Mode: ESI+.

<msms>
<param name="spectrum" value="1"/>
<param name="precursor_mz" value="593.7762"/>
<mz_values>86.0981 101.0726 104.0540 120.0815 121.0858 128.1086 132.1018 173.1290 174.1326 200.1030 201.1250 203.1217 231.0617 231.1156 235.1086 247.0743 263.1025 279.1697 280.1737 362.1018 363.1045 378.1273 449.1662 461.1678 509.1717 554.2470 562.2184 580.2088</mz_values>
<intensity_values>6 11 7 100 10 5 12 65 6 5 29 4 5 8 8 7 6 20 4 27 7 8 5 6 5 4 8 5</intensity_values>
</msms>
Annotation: By mass alone: 128.1086 C7H14NO+. Elutes at 4.4 min.

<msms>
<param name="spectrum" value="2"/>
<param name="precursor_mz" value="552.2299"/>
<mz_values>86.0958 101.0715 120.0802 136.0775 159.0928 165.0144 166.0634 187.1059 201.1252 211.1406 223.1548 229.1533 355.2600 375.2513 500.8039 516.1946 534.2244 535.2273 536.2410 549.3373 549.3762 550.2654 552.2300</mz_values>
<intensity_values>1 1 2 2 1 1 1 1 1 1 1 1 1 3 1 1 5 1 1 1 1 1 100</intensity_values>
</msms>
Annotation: Ion formula probably C24H34N5O10+. The call may need more than this one scan. (p = 0.77). Elutes at 4.3 min.
Annotated peaks: 101.0715 C4H9N2O+ | 159.0928 C10H11N2+ | 165.0144 C3H5N2O6+ | 166.0634 C9H10O3+• | 201.1252 C9H17N2O3+ | 211.1406 C6H19N4O4+ | 223.1548 C10H23O5+ | 375.2513 C21H33N3O3+• | 534.2244 C24H32N5O9+ (loss of H2O) | 552.2300 precursor
Possible structures for C24H33N5O10 [M+H]+ (probability): CC(NC(=O)C(N)CC(=O)O)C(=O)NC(Cc1ccc(O)cc1)C(=O)N1CCCC1C(=O)NC(CO)C(=O)O (0.39) | not listed (0.61)

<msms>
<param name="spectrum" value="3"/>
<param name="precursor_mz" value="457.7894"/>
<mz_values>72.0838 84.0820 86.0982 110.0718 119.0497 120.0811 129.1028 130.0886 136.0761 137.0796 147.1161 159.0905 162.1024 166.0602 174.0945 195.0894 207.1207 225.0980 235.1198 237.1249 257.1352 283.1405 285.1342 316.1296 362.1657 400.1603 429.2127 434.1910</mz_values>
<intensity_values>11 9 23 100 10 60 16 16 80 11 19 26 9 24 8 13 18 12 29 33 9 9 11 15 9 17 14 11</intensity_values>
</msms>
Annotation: By mass alone: 84.0820 C5H10N+. Elutes at 4.2 min.

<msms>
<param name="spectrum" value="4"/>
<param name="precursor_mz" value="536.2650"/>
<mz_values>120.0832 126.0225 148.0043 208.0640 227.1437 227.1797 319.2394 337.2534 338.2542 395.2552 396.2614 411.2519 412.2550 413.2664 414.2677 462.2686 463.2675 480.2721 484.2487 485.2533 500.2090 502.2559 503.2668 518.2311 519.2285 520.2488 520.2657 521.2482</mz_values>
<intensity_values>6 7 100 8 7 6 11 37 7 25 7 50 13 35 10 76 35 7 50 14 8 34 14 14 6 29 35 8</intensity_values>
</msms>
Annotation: [M+Na]+ of C26H43NO7S; a weak lead is CC(CCC(=O)NCCS(=O)(=O)O)C1CCC2C3C(O)CC4CC(O)CCC4(C)C3CC(=O)C12C or something close to it. (p = 0.57). Elutes at 4.3 min.
Annotated peaks: 126.0225 C2H8NO3S+ | 208.0640 C7H14NO4S+ | 227.1797 C17H23+ | 395.2552 C24H36NaO3+ | 411.2519 C24H36NaO4+ | 413.2664 C24H38NaO4+ | 463.2675 C24H40NaO7+ (loss of C2H3NS) | 520.2488 C26H41NaO7S+•

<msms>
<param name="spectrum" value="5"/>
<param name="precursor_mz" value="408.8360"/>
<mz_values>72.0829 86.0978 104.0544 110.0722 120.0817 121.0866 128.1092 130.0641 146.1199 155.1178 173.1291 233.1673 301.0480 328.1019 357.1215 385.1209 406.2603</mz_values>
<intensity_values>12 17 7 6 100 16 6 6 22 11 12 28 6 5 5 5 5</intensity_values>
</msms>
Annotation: By mass alone: 86.0978 C5H12N+. Often a marker: 86.0978 (leucine or isoleucine immonium); isomers are possible. Elutes at 4.4 min.

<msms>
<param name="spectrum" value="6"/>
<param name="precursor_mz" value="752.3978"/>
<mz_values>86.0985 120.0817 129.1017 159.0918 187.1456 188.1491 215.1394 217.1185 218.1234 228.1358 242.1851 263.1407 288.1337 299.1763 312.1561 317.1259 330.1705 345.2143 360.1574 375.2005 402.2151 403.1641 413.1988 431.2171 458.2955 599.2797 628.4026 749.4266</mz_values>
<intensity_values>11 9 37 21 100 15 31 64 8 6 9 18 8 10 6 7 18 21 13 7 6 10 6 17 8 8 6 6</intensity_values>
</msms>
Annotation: By mass alone: 159.0918 C10H11N2+. Often a marker: 159.0918 (tryptophan immonium); isomers are possible. Elutes at 4.2 min.

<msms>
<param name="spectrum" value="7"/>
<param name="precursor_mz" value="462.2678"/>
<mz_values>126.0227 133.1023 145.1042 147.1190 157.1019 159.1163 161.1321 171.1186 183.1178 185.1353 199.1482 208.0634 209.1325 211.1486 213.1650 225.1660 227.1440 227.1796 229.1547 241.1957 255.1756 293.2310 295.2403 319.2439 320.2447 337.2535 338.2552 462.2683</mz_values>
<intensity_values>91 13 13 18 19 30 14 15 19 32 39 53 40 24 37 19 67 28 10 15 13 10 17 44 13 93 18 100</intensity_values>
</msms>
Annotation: Ion formula probably C26H40NO4S+. (p = 0.64). Elutes at 4.4 min.
Annotated peaks: 126.0227 C2H8NO3S+ | 133.1023 C10H13+ | 145.1042 C8H17S+ | 157.1019 C12H13+ | 171.1186 C13H15+ | 183.1178 C14H15+ | 199.1482 C15H19+ | 209.1325 C16H17+ | 211.1486 C16H19+ | 213.1650 C16H21+ | 225.1660 C17H21+ | 227.1440 C16H19O+ | 227.1796 C17H23+ | 241.1957 C18H25+ | 255.1756 C18H23O+ | 293.2310 C19H33S+ | 319.2439 C24H31+ | 337.2535 C24H33O+ | 462.2683 precursor

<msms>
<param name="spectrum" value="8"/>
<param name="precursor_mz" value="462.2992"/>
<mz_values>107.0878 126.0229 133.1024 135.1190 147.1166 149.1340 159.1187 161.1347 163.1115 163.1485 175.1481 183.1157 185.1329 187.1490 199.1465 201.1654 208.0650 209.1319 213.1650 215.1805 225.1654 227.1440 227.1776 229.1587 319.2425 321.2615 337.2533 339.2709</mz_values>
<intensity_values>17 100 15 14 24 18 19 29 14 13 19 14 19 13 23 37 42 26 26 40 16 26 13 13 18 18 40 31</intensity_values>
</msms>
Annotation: By mass alone: 163.1485 C12H19+, 149.1340 C11H17+, 133.1024 C10H13+. Elutes at 4.3 min.

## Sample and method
Species: Mus musculus
MS platform: impact
Study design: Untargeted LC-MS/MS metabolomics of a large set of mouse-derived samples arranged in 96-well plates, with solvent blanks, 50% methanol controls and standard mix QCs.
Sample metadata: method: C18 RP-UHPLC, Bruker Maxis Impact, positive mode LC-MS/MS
